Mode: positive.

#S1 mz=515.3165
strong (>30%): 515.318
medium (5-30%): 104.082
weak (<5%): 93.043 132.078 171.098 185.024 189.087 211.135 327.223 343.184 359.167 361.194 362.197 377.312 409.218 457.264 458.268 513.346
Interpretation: Low-mass fragments fit 104.082 C3H10N3O+. Formula: undetermined. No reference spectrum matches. Retention time: 353 s.

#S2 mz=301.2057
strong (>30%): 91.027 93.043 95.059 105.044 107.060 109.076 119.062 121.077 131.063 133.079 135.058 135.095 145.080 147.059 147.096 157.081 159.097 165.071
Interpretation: Low-mass fragments fit 109.076 C6H9N2+. Formula: undetermined. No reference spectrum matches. Retention time: 355 s.

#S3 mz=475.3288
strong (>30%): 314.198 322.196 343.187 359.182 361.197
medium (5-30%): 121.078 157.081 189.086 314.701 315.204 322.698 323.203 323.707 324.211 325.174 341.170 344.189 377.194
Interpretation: Formula: undetermined. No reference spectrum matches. Retention time: 358 s.

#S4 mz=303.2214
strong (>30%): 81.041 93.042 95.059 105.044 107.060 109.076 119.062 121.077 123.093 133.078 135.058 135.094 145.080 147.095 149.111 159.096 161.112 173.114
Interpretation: Formula: undetermined. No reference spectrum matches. Retention time: 360 s.

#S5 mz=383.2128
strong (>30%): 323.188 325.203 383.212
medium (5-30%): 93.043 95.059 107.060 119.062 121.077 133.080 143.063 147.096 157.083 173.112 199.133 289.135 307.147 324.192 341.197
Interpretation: Low-mass fragments fit 107.060 C6H7N2+. Formula: undetermined. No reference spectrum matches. Retention time: 360 s.

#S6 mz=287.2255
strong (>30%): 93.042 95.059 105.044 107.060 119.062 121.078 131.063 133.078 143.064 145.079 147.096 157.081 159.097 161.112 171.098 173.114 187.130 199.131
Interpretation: Formula: undetermined. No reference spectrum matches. Retention time: 362 s.

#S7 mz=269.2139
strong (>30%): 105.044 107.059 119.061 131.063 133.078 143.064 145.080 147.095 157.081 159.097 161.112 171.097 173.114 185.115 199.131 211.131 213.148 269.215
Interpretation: Formula: undetermined. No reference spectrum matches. Retention time: 370 s.

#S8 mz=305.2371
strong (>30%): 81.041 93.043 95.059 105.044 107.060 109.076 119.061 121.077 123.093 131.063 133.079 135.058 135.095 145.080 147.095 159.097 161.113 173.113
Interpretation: Formula: undetermined. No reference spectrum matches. Retention time: 372 s.

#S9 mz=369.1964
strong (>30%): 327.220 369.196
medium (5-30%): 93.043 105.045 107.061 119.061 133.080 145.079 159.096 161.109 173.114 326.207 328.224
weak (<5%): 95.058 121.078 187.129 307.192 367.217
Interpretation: Low-mass fragments fit 107.061 C6H7N2+, 105.045 C6H5N2+. Formula: undetermined. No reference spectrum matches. Retention time: 372 s.

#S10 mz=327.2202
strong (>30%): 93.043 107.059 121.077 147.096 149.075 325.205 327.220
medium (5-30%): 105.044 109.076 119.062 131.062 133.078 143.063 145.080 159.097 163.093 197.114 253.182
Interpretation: Low-mass fragments fit 109.076 C6H9N2+. Formula: undetermined. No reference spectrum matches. Retention time: 375 s.

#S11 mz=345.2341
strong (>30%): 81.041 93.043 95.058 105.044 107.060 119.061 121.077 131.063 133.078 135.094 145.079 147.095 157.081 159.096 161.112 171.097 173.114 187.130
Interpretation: Low-mass fragments fit 107.060 C6H7N2+, 105.044 C6H5N2+. Formula: undetermined. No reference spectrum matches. Retention time: 382 s.

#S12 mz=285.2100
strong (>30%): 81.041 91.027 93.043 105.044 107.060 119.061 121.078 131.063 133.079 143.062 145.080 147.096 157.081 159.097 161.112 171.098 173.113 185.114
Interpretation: Formula: undetermined. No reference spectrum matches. Retention time: 383 s.

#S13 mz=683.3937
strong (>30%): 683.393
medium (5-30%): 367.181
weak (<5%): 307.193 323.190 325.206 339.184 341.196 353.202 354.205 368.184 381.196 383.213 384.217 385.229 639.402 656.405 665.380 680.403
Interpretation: Mass differences fit H2O to 665.380, CO2 to 639.402. Formula: undetermined. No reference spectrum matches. Retention time: 385 s.

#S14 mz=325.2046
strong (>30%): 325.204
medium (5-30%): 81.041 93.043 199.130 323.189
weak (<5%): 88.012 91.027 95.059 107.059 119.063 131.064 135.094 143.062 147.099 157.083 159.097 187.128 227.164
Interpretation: Formula: undetermined. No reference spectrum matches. Retention time: 386 s.

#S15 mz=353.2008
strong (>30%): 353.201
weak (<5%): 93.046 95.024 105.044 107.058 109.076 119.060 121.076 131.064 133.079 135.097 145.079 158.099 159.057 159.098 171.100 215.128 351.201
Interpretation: Low-mass fragments fit 121.076 C7H9N2+, 119.060 C7H7N2+, 109.076 C6H9N2+, 105.044 C6H5N2+, 95.024 C4H3N2O+. Formula: undetermined. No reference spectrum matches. Retention time: 387 s.

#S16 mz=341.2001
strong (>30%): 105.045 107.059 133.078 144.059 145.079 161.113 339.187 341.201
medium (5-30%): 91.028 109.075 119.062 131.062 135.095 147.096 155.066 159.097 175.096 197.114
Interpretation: Low-mass fragments fit 109.075 C6H9N2+, 105.045 C6H5N2+. Formula: undetermined. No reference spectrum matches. Retention time: 388 s.

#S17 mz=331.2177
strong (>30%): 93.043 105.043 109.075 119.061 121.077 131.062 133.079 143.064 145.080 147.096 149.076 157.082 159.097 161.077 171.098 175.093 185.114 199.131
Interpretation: Low-mass fragments fit 119.061 C7H7N2+. Formula: undetermined. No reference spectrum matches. Retention time: 392 s.

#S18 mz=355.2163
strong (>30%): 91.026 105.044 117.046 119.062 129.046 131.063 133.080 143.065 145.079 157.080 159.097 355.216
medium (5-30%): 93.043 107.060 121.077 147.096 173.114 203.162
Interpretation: Low-mass fragments fit 121.077 C7H9N2+, 107.060 C6H7N2+. Formula: undetermined. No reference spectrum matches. Retention time: 396 s.

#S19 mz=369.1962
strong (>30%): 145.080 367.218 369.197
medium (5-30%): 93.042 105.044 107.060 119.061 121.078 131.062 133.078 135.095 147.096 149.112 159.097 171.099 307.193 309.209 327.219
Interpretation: Low-mass fragments fit 105.044 C6H5N2+. Formula: undetermined. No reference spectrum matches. Retention time: 401 s.

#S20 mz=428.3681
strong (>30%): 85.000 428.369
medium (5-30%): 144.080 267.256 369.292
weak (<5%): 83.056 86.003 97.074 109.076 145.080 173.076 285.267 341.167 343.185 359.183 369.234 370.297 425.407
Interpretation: Low-mass fragments fit 144.080 C10H10N+, 109.076 C6H9N2+. Formula: undetermined. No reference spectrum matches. Retention time: 404 s.

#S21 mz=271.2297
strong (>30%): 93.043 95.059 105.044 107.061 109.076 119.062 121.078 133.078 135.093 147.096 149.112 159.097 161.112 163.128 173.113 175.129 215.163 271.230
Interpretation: Formula: undetermined. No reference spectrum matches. Retention time: 404 s.

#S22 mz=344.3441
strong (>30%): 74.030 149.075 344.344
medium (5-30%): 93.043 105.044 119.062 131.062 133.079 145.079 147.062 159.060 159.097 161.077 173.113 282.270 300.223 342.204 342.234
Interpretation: Low-mass fragments fit 105.044 C6H5N2+. Formula: undetermined. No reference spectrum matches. Retention time: 407 s.

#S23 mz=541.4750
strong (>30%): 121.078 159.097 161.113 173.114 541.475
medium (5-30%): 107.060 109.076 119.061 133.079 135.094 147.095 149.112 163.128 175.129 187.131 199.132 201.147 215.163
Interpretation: Low-mass fragments fit 109.076 C6H9N2+, 107.060 C6H7N2+. Formula: undetermined. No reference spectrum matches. Retention time: 411 s.

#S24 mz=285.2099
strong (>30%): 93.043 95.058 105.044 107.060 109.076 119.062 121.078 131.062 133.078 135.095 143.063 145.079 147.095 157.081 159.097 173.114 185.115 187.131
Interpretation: Low-mass fragments fit 109.076 C6H9N2+. Formula: undetermined. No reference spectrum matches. Retention time: 412 s.

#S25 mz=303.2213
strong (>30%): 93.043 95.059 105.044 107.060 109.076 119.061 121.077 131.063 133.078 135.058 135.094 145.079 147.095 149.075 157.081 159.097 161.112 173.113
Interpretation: Formula: undetermined. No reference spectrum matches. Retention time: 413 s.

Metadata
Sample origin: Sarcophyton glaucum
Mass spectrometer: maXis
Method: C18 reverse phase, ESI positive, maXis
Material: soft coral tissue, dried
Latitude and longitude as deposited: 7.18 N, 134.36 E
Extract: dichloromethane-methanol (1:1)
Genotype: clade F
Dataset: Sarcophyton coral samples from Palau
MassIVE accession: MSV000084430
